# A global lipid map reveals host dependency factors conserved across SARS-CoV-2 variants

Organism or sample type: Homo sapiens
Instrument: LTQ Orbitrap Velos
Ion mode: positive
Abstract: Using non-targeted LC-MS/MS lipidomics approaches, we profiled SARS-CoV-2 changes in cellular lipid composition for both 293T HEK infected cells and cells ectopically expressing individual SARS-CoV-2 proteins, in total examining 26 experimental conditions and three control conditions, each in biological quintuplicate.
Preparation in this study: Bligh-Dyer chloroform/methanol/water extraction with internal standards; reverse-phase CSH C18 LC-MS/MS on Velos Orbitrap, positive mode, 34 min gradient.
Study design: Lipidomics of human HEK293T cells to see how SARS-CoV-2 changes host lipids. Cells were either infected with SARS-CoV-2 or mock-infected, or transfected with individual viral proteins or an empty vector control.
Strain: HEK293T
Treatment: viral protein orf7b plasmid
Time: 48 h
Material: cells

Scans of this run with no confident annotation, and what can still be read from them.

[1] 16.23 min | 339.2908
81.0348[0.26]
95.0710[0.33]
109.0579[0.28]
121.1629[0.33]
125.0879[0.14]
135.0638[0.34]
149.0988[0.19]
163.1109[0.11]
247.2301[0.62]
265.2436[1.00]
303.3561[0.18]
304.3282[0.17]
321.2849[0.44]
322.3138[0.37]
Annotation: The ion is C21H39O3+. A better scan would help confirm this. Much of the strong signal is not assigned to this ion.

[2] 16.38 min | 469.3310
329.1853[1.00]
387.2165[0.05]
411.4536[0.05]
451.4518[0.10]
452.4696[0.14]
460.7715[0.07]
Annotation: Tentative composition C28H46NaO4+. A better scan would help confirm this. Much of the strong signal is not assigned to this ion.

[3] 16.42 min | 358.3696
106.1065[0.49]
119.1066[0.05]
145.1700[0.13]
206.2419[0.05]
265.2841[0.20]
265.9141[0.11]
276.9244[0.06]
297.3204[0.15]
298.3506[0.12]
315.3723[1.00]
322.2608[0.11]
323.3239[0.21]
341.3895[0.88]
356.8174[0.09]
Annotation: The ion is C22H48NO2+. Much of the strong signal is not assigned to this ion.

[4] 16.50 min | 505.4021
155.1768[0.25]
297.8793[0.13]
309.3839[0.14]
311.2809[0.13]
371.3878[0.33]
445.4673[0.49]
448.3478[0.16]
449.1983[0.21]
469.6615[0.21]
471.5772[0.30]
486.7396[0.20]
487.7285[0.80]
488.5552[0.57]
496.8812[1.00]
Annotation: Tentative composition C30H53N2O4+. A better scan would help confirm this. Much of the strong signal is not assigned to this ion.

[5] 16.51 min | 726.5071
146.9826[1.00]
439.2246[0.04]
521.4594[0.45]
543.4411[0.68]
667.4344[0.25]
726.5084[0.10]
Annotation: Mass differences fit C3H9N to 667.4344. Likely formula C38H74NO8P ([M+Na]+, ion C38H74NNaO8P+). Likely class: Glycerophospholipids.

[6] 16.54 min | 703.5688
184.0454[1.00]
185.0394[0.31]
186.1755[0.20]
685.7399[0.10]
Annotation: Tentative composition C47H75O4+. A better scan would help confirm this. Much of the strong signal is not assigned to this ion.

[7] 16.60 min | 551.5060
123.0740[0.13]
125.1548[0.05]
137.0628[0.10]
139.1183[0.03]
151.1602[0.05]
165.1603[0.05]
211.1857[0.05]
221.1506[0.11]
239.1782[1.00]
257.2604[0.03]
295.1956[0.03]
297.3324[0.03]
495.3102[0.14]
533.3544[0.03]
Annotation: Tentative composition C35H67O4+. A better scan would help confirm this.

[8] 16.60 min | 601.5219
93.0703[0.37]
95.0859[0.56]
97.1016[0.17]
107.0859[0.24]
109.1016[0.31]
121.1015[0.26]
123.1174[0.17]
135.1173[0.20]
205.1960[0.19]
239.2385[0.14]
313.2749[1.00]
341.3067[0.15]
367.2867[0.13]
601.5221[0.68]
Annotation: Tentative composition C39H69O4+.

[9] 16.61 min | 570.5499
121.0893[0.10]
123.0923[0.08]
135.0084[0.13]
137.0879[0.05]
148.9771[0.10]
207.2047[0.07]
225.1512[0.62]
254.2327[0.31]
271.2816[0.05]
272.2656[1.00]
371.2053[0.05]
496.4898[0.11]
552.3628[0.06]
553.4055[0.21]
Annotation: Tentative composition C35H72NO4+. A better scan would help confirm this. Much of the strong signal is not assigned to this ion.

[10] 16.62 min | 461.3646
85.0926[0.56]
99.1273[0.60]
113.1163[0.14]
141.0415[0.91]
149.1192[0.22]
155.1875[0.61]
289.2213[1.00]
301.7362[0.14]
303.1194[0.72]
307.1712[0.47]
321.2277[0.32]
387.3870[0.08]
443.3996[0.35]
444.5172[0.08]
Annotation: The ion is C29H49O4+. A better scan would help confirm this. Much of the strong signal is not assigned to this ion.

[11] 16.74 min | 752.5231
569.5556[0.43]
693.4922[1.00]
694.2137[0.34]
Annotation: The ion is C40H76NNaO8P+. A better scan would help confirm this.

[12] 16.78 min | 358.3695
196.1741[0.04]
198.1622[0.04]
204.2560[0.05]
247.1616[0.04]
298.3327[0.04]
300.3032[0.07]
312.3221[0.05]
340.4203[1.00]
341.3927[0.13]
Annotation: Tentative composition C22H48NO2+. Much of the strong signal is not assigned to this ion.

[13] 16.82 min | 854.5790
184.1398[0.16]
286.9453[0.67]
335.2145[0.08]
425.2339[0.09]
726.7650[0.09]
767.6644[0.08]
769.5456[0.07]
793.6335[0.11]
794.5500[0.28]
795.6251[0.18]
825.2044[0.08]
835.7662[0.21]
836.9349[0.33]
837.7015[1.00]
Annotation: Tentative composition C43H85NO13P+. Much of the strong signal is not assigned to this ion.

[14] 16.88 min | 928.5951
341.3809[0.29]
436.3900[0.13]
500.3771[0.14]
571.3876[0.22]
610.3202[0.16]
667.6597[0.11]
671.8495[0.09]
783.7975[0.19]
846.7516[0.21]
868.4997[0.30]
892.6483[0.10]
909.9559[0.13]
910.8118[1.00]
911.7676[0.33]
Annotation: Tentative composition C49H87NO13P+.

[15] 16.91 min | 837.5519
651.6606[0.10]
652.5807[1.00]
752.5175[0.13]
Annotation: Tentative composition C43H82O13P+. Another ion of the same compound would help confirm this.

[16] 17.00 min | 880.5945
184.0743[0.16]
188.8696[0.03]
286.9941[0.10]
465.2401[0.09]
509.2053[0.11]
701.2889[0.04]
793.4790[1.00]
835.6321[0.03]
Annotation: Tentative composition C45H87NO13P+. A better scan would help confirm this.

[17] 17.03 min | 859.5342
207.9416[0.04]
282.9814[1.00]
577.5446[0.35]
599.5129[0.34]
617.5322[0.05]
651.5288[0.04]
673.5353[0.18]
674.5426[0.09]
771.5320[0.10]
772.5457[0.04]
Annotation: Tentative composition C43H81NaO13P+. A better scan would help confirm this.

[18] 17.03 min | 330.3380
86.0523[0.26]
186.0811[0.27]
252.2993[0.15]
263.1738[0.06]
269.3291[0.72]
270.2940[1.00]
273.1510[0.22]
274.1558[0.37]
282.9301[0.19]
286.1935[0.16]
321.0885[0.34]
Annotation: The ion is C20H44NO2+.

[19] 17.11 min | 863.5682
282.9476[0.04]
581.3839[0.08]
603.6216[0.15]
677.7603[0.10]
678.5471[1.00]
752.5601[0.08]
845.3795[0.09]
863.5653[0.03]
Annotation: Probably PI 36:2, C45H83O13P, as [M+H]+. Another ion of the same compound would help confirm this.

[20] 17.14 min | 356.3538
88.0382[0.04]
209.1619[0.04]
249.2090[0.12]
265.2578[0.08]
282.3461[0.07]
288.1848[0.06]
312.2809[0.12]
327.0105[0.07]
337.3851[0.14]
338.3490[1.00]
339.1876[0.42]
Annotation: The ion is C22H46NO2+. Much of the strong signal is not assigned to this ion.

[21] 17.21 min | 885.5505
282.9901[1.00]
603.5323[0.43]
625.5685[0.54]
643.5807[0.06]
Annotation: The ion is C45H83NaO13P+. A better scan would help confirm this.

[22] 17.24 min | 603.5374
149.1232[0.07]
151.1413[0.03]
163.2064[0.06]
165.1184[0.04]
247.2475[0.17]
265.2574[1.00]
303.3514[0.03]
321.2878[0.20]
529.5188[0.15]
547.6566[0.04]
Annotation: The ion is C39H71O4+. A better scan would help confirm this. Much of the strong signal is not assigned to this ion.

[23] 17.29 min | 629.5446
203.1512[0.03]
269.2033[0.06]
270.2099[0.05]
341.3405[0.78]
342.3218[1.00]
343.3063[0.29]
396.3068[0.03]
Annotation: Tentative composition C41H71O4+. The selected precursor is its M+2 isotope peak.

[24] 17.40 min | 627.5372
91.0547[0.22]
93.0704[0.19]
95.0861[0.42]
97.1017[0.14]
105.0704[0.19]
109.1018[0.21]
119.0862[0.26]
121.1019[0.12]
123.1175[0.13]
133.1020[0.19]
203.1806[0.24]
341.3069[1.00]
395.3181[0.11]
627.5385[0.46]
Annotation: Tentative composition C41H71O4+.

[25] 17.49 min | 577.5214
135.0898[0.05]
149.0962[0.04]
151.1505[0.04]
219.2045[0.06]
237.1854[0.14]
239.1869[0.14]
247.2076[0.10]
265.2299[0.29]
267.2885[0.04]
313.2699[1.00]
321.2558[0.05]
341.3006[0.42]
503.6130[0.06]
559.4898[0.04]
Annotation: Tentative composition C37H69O4+. Much of the strong signal is not assigned to this ion.

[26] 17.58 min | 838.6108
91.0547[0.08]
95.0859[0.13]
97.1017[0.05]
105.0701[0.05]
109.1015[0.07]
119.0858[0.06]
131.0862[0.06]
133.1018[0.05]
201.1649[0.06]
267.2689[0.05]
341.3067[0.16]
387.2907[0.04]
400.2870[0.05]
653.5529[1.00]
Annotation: Fragments with one fitting formula: 133.1018 C10H13+, 131.0862 C10H11+, 119.0858 C9H11+, 109.1015 C8H13+, 97.1017 C7H13+, 95.0859 C7H11+, 91.0547 C7H7+.

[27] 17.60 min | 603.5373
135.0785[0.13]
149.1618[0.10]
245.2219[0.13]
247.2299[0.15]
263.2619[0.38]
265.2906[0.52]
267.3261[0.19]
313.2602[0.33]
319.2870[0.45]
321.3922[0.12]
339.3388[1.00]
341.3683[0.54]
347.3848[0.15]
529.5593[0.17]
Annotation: Tentative composition C39H71O4+. Much of the strong signal is not assigned to this ion.

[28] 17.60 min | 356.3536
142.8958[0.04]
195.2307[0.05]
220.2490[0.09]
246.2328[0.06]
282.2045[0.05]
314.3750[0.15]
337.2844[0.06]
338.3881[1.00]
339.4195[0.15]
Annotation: Tentative composition C22H46NO2+. A better scan would help confirm this. Much of the strong signal is not assigned to this ion.

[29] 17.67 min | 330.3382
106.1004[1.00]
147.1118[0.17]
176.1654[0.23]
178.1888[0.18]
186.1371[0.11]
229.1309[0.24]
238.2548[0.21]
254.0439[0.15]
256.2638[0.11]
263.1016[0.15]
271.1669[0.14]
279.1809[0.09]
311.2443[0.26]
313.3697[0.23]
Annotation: The ion is C20H44NO2+. Much of the strong signal is not assigned to this ion.
